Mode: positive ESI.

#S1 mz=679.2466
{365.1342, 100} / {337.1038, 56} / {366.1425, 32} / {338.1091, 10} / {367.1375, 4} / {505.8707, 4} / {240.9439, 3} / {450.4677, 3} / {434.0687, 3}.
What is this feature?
Best ion formula, uncertain: C35H35N8O5S+. This scan alone may not settle the call. RT 78 s.
Candidates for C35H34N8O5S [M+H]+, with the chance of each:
[C-]#[N+]C(=Cc1cc2c(s1)-c1ccc(N(C)CCOC(=O)NCc3ccc(COc4nc(N)nc5nc[nH]c45)cc3)cc1C2(C)C)C(=O)OC: 0.19
COC(=O)C(C#N)=Cc1cc2c(s1)-c1ccc(N(C)CCOC(=O)NCc3ccc(COc4nc(N)nc5nc[nH]c45)cc3)cc1C2(C)C: 0.11
none of these: 0.70

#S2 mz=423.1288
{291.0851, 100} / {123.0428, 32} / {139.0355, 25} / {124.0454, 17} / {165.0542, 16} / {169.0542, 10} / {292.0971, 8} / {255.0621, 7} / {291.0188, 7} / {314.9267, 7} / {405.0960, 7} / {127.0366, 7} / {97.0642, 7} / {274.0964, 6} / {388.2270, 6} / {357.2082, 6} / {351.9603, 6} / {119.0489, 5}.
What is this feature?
[M+H]+ of C20H22O10; a weak lead is Oc1ccc(C2Oc3cc(OC4OCC(O)C(O)C4O)cc(O)c3CC2O)cc1O or something close to it. Likely class: Flavonoids. RT 81 s.
Candidates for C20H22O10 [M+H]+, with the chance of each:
Oc1ccc(C2Oc3cc(OC4OCC(O)C(O)C4O)cc(O)c3CC2O)cc1O: 0.11
OCC1OC(Oc2cc(O)c3c(c2)OC(c2ccc(O)c(O)c2)C(O)C3)C(O)C1O: 0.09
Oc1cc(O)c2c(c1)OC(c1ccc(O)c(O)c1)C(OC1OCC(O)C(O)C1O)C2: 0.04
none of these: 0.76
Peak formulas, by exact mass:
m/z 97.0642 C6H9O+
m/z 119.0489 C8H7O+
m/z 123.0428 C7H7O2+
m/z 165.0542 C9H9O3+
m/z 291.0851 C15H15O6+

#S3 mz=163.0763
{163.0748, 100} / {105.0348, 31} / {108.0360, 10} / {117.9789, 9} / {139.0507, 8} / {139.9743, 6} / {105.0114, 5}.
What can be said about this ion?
The ion is C10H11O2+. This scan alone may not settle the call. RT 86 s.

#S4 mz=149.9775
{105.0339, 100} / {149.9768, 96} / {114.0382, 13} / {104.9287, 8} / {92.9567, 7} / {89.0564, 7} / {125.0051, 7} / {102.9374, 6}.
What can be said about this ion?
Best ion formula, uncertain: C4H5ClNOS+. RT 88 s.

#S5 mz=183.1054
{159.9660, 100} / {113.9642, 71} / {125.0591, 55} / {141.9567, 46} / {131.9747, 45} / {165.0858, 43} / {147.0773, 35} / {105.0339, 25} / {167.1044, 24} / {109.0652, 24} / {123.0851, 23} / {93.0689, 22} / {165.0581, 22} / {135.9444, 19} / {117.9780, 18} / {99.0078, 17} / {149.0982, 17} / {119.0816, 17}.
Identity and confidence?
Likely inorganic or metal-containing ion. This scan alone may not settle the call. RT 88 s.

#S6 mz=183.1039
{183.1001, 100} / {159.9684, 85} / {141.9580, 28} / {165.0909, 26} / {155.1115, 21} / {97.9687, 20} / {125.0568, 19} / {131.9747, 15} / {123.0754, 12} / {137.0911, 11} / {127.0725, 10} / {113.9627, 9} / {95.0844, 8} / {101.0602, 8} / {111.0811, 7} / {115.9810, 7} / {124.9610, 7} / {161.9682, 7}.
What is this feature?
Likely inorganic or metal-containing ion. This scan alone may not settle the call. RT 89 s.

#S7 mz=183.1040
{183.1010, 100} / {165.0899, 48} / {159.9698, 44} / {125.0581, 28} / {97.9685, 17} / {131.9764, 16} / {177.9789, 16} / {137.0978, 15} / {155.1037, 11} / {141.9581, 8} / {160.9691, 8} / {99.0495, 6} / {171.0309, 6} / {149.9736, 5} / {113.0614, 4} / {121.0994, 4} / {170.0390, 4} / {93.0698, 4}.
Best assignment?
Likely inorganic or metal-containing ion. This scan alone may not settle the call. RT 90 s.

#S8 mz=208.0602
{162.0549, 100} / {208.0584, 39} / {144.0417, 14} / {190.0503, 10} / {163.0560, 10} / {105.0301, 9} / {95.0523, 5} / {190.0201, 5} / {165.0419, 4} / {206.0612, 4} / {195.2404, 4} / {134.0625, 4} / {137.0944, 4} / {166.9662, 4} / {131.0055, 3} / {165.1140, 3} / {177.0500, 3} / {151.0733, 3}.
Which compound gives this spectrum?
Ion C10H10NO4+, likely [M+H]+ of C10H9NO4; structure open. This scan alone may not settle the call. RT 92 s.
Peak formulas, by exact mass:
m/z 162.0549 C9H8NO2+ loss of CH2O2
m/z 190.0503 C10H8NO3+ loss of H2O
m/z 208.0584 C10H10NO4+ precursor

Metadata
Organism: Homo sapiens
Acquired on: maXis
This injection: material: feces
Title: Danone fermentation study
Keywords: fecal, fermentation, fermented foods
Accession: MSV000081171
